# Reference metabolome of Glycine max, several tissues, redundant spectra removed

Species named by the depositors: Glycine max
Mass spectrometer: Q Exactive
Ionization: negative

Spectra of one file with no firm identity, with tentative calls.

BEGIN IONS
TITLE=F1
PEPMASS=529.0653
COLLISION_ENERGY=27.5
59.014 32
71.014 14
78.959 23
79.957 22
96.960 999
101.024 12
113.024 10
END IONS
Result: Tentative formulas, best first: C21H21O14S- (92% of fragment height). The first would be C21H22O14S as [M-H]-.

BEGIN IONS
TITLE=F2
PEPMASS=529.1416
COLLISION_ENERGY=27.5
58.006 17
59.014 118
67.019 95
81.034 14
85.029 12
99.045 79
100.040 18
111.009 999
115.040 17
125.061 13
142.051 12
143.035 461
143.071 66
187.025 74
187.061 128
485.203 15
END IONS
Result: Small ions: 143.071 C7H11O3-, 143.035 C6H7O4-, 111.009 C5H3O3-, 99.045 C5H7O2-, 67.019 C4H3O-, 59.014 C2H3O2-. Tentative formulas, best first: C32H21N2O6- (97% of fragment height).

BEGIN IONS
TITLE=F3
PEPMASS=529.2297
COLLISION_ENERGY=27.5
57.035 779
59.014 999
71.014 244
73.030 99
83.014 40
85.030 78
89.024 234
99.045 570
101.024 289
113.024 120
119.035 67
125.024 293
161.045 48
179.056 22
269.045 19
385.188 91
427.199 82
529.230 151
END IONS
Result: [M-H]- of C25H38O12; a weak lead is CC1=CC(=O)CC(C)(C)C1(O)C=CC(C)OC1OC(COC(=O)CC(C)(O)CC(=O)O)C(O)C(O)C1O or something close to it.
Fragment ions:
- 57.035 = C3H5O-
- 59.014 = C2H3O2-
- 71.014 = C3H3O2-
- 73.030 = C3H5O2-
- 83.014 = C4H3O2-
- 85.030 = C4H5O2-
- 89.024 = C3H5O3-
- 99.045 = C5H7O2-
- 101.024 = C4H5O3-
- 113.024 = C5H5O3-
- 119.035 = C4H7O4-
- 125.024 = C6H5O3-
- 161.045 = C6H9O5-
- 529.230 = C25H37O12- (precursor)
Possible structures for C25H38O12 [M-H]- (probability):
- CC1=CC(=O)CC(C)(C)C1(O)C=CC(C)OC1OC(COC(=O)CC(C)(O)CC(=O)O)C(O)C(O)C1O: 0.19
- CC1=CC(=O)CC(C)(C)C1(O)C=CC(C)OC1OC(CO)C(O)C(OC(=O)CC(C)(O)CC(=O)O)C1O (in silico): 0.03
- something else: 0.78

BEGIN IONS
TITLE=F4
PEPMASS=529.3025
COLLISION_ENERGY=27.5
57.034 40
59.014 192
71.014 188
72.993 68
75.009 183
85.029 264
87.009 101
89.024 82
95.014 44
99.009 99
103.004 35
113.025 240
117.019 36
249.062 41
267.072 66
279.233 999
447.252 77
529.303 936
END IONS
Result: [M-H]- of C27H46O10; a weak lead is CCCCCC=CCC=CCCCCCCCC(=O)OCC(O)COC1OC(C(=O)O)C(O)C(O)C1O or something close to it. Likely class: Fatty Acyls.
Fragment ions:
- 57.034 = C3H5O-
- 59.014 = C2H3O2-
- 71.014 = C3H3O2-
- 72.993 = C2HO3-
- 75.009 = C2H3O3-
- 85.029 = C4H5O2-
- 87.009 = C3H3O3-
- 89.024 = C3H5O3-
- 95.014 = C5H3O2-
- 99.009 = C4H3O3-
- 113.025 = C5H5O3-
- 249.062 = C9H13O8-
- 267.072 = C9H15O9-
- 279.233 = C18H31O2-
- 529.303 = C27H45O10- (precursor)
Possible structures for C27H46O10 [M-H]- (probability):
- CCCCCC=CCC=CCCCCCCCC(=O)OCC(O)COC1OC(C(=O)O)C(O)C(O)C1O: 0.37
- something else: 0.63

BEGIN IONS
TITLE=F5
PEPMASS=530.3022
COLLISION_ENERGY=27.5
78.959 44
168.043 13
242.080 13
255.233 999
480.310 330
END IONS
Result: Probably LPC 16:0, C24H50NO7P, as [M+Cl]-.
Fragment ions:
- 255.233 = C16H31O2-

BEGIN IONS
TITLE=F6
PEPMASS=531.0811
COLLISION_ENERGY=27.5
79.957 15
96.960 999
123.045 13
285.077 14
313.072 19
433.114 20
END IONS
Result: Best ion formula, uncertain: C21H23O14S-.
Fragment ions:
- 96.960 = HO4S-

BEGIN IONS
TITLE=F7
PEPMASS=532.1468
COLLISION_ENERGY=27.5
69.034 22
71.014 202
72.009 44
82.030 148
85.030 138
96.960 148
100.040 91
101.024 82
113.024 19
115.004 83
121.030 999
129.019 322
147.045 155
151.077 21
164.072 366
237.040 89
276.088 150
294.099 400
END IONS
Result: Tentative formulas, best first: C25H26NO12- (95% of fragment height); C26H30NO7S2- (100% of fragment height). The first would be C25H27NO12 as [M-H]-. If C25H26NO12-: fragments: 294.099 C14H16NO6-, 276.088 C14H14NO5-, 237.040 C11H9O6-, 164.072 C9H10NO2-, 147.045 C9H7O2-, 129.019 C5H5O4-, 121.030 C7H5O2-, 115.004 C4H3O4-, 101.024 C4H5O3-, 100.040 C4H6NO2-, 85.030 C4H5O2-, 82.030 C4H4NO-, 72.009 C2H2NO2-, 71.014 C3H3O2-.

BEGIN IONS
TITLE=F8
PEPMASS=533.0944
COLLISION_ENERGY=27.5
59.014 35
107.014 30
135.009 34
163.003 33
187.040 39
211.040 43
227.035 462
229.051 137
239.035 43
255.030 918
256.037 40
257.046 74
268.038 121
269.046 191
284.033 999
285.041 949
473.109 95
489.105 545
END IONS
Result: [M-H]- of C24H22O14; a weak lead is UNII-Y21Y84KXUM, O=C(O)CC(=O)OCC1OC(Oc2c(-c3ccc(O)cc3)oc3cc(O)cc(O)c3c2=O)C(O)C(O)C1O or something close to it. Likely class: Flavonoids.
Fragment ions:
- 211.040 = C13H7O3-
- 227.035 = C13H7O4-
- 229.051 = C13H9O4-
- 257.046 = C14H9O5-
- 268.038 = C15H8O5-•
- 269.046 = C15H9O5-
- 284.033 = C15H8O6-•
- 285.041 = C15H9O6-
- 489.105 = C23H21O12-
Possible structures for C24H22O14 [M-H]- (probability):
- UNII-Y21Y84KXUM, O=C(O)CC(=O)OCC1OC(Oc2c(-c3ccc(O)cc3)oc3cc(O)cc(O)c3c2=O)C(O)C(O)C1O: 0.35
- O=C(O)CC(=O)OC1C(CO)OC(Oc2c(-c3ccc(O)cc3)oc3cc(O)cc(O)c3c2=O)C(O)C1O: 0.08
- O=C(O)CC(=O)OC1C(O)C(CO)OC(Oc2c(-c3ccc(O)cc3)oc3cc(O)cc(O)c3c2=O)C1O: 0.07
- something else: 0.50

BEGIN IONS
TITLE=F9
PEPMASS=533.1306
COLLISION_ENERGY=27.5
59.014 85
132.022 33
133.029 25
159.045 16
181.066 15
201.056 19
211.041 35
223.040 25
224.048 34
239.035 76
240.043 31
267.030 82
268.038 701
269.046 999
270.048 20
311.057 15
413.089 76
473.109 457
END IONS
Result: C25H25O13-; most likely C23H22O11 as [M+CH3COO]-. No structure assigned. Likely class: Isoflavonoids.
Fragment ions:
- 59.014 = C2H3O2-
- 268.038 = C15H8O5-•
- 269.046 = C15H9O5-
- 413.089 = C21H17O9-
- 473.109 = C23H21O11-
Possible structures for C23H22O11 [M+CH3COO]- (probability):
- Acetylgenistin, CC(=O)OCC1OC(Oc2cc(O)c3c(=O)c(-c4ccc(O)cc4)coc3c2)C(O)C(O)C1O: 0.10
- CC(=O)OC1C(Oc2cc(O)c3c(=O)c(-c4ccc(O)cc4)coc3c2)OC(CO)C(O)C1O (in silico): 0.06
- something else: 0.84

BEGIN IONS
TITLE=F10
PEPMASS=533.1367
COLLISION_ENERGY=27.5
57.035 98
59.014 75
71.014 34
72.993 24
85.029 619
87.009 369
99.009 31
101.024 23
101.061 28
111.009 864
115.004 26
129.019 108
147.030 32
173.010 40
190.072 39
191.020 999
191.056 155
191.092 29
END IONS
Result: Small ions: 129.019 C5H5O4-, 111.009 C5H3O3-, 87.009 C3H3O3-, 85.029 C4H5O2-, 59.014 C2H3O2-, 57.035 C3H5O-. Tentative formulas, best first: C19H25N4O14- (100% of fragment height).

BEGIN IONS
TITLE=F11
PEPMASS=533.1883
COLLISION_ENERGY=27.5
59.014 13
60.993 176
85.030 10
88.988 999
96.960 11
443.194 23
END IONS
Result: Tentative formulas, best first: C34H30O4P- (94% of fragment height); C24H29N4O10- (94% of fragment height). The first would be C34H31O4P as [M-H]-.

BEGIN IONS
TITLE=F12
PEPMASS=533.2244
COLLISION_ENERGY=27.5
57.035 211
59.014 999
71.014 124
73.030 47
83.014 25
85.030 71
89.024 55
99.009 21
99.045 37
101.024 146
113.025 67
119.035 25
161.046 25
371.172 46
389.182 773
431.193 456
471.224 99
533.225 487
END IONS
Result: Best ion formula, uncertain: C24H37O13-.
Fragment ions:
- 57.035 = C3H5O-
- 59.014 = C2H3O2-
- 71.014 = C3H3O2-
- 73.030 = C3H5O2-
- 85.030 = C4H5O2-
- 89.024 = C3H5O3-
- 101.024 = C4H5O3-
- 113.025 = C5H5O3-
- 389.182 = C18H29O9-
- 431.193 = C20H31O10-
- 471.224 = C23H35O10-
- 533.225 = C24H37O13- (precursor)

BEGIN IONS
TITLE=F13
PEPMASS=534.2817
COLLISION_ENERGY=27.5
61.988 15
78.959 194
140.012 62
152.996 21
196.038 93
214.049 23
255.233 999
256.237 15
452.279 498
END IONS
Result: Tentative formulas, best first: C25H45NO9P- (96% of fragment height).

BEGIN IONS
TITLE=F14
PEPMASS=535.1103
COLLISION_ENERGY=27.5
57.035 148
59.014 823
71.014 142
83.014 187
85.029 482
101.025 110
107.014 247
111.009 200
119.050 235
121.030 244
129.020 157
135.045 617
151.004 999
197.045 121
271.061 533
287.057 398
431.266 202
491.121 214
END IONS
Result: C24H23O14-; most likely C24H24O14 as [M-H]-. No structure assigned.
Fragment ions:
- 57.035 = C3H5O-
- 59.014 = C2H3O2-
- 71.014 = C3H3O2-
- 83.014 = C4H3O2-
- 85.029 = C4H5O2-
- 101.025 = C4H5O3-
- 111.009 = C5H3O3-
- 119.050 = C8H7O-
- 121.030 = C7H5O2-
- 129.020 = C5H5O4-
- 135.045 = C8H7O2-
- 197.045 = C9H9O5-
- 271.061 = C15H11O5-
- 287.057 = C15H11O6-
Possible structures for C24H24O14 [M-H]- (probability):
- O=C(O)CC(=O)OCC1OC(Oc2cc(O)c3c(c2)OC(c2ccc(O)c(O)c2)CC3=O)C(O)C(O)C1O: 0.18
- something else: 0.82

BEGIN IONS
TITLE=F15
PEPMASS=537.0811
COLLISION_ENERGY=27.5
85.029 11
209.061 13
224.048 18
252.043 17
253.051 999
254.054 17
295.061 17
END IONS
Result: [M+Cl]- of C24H22O12; a weak lead is Malonyldaidzin, O=C(O)CC(=O)OCC1OC(Oc2ccc3c(=O)c(-c4ccc(O)cc4)coc3c2)C(O)C(O)C1O or something close to it.
Fragment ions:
- 253.051 = C15H9O4-
Possible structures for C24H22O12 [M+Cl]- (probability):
- Malonyldaidzin, O=C(O)CC(=O)OCC1OC(Oc2ccc3c(=O)c(-c4ccc(O)cc4)coc3c2)C(O)C(O)C1O: 0.24
- O=C(O)CC(=O)OCC1OC(Oc2cc(O)c3c(=O)cc(-c4ccccc4)oc3c2)C(O)C(O)C1O: 0.04
- something else: 0.72
